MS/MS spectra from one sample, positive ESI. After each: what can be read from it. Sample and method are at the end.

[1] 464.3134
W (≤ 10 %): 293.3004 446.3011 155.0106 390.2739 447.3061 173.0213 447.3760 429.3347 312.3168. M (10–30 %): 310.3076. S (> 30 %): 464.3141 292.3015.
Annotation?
The ion is C23H47NO6P+. This scan alone may not settle the call. Retention 7.7 min.

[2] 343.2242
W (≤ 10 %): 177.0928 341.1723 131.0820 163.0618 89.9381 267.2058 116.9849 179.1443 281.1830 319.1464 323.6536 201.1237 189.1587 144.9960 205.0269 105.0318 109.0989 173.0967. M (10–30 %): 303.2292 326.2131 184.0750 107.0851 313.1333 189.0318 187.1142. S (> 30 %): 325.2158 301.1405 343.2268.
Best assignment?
Tentative composition C20H32NaO3+. Retention 7.8 min.

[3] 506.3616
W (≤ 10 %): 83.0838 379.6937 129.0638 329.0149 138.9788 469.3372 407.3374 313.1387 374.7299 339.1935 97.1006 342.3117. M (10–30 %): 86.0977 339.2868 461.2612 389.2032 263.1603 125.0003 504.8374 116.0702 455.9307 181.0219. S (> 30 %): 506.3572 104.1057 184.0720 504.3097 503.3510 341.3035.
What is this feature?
Tentative composition C26H53NO6P+. Retention 7.9 min.

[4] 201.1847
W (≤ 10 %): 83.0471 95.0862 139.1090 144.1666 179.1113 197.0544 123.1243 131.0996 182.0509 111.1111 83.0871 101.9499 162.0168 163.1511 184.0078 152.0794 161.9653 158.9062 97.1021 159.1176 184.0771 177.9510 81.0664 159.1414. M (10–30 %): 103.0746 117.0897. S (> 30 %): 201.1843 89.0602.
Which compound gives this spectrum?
The ion is C12H25O2+. Retention 7.8 min.

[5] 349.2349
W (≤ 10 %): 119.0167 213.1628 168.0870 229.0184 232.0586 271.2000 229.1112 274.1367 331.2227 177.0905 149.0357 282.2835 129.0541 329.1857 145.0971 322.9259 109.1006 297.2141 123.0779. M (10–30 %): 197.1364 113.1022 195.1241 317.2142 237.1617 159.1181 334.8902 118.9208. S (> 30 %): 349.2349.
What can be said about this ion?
Neutral losses: H2O to 331.2227. Low-mass fragments fit 145.0971 C6H13N2O2+, 129.0541 C6H9O3+, 109.1006 C8H13+. Retention 7.8 min.

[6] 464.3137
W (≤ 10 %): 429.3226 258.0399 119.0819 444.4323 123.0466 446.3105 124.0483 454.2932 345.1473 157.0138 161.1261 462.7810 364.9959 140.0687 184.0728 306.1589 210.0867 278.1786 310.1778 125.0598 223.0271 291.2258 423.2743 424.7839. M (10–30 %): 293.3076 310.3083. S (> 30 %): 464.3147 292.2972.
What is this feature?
The ion is C23H47NO6P+. This scan alone may not settle the call. Retention 7.7 min.

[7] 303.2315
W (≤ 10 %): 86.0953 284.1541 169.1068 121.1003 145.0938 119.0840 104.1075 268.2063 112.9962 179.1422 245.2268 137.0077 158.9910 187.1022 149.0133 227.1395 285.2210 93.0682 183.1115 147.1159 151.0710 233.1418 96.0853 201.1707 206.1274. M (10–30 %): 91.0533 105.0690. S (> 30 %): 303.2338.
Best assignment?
Neutral losses: H2O to 285.2210. Low-mass fragments fit 147.1159 C11H15+, 121.1003 C9H13+, 105.0690 C8H9+, 91.0533 C7H7+. Often a marker: 91.0533 (benzyl or tropylium); isomers are possible. Retention 7.8 min.

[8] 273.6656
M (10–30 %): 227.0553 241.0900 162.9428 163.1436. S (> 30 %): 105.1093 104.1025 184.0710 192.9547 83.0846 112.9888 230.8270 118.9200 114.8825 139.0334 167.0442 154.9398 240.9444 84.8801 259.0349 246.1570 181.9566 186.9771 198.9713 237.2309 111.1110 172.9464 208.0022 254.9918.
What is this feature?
Likely inorganic or metal-containing ion. This scan alone may not settle the call. Retention 7.7 min.

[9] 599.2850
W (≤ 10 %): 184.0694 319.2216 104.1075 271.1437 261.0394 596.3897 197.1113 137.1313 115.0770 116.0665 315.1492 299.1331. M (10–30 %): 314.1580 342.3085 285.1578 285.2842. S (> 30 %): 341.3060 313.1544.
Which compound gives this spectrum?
C34H39N4O6+; most likely C34H38N4O6 as [M+H]+. No structure assigned. Retention 7.9 min.

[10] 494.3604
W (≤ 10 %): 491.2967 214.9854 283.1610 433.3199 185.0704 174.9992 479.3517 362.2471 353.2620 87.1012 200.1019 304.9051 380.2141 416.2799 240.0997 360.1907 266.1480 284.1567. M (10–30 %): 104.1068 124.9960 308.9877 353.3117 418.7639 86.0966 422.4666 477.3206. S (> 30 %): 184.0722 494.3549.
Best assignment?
Low-mass fragments fit 104.1068 C5H14NO+, 86.0966 C5H12N+. Often a marker: 104.1068 (choline); isomers are possible. Retention 7.9 min.

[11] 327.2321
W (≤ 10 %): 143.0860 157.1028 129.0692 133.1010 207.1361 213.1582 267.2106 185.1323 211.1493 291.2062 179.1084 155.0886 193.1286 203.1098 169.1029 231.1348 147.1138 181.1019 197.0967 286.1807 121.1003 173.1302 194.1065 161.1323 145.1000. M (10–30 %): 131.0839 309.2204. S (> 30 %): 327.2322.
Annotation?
Tentative composition C22H31O2+. Retention 8.0 min.

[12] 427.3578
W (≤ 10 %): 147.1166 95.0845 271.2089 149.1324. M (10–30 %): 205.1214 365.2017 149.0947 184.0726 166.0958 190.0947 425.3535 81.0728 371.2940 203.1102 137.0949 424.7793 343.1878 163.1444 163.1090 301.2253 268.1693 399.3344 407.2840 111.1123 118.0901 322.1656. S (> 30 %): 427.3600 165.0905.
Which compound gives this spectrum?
Neutral losses: C4H8 to 371.2940. Low-mass fragments fit 149.1324 C11H17+, 147.1166 C11H15+. Retention 7.8 min.

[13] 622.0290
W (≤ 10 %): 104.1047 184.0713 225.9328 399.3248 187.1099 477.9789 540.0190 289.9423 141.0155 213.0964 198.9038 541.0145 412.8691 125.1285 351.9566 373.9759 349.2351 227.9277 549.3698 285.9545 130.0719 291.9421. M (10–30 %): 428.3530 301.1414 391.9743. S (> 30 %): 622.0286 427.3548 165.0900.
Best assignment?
No annotation. Retention 7.8 min.

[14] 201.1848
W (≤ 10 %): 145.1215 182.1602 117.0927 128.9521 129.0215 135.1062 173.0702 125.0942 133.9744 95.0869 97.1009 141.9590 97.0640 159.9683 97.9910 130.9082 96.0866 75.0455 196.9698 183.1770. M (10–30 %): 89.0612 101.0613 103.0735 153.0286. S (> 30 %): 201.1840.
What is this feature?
Tentative composition C12H25O2+. Retention 7.9 min.

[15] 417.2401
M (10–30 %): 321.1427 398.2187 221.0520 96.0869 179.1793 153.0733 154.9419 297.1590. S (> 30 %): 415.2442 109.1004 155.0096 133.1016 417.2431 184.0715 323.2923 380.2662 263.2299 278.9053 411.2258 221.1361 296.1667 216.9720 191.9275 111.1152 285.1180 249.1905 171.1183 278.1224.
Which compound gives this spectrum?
Low-mass fragments fit 109.1004 C8H13+. Retention 7.7 min.

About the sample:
Organism: Homo sapiens
Acquired on: maXis 4G
Preparation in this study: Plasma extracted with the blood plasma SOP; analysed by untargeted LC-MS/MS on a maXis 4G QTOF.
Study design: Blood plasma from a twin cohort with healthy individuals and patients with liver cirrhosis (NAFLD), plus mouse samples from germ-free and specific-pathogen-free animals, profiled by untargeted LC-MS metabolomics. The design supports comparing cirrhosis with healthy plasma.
Run details: material: blood plasma; clinical group: liver cirrhosis
Study: Nobel twin study blood plasma
MassIVE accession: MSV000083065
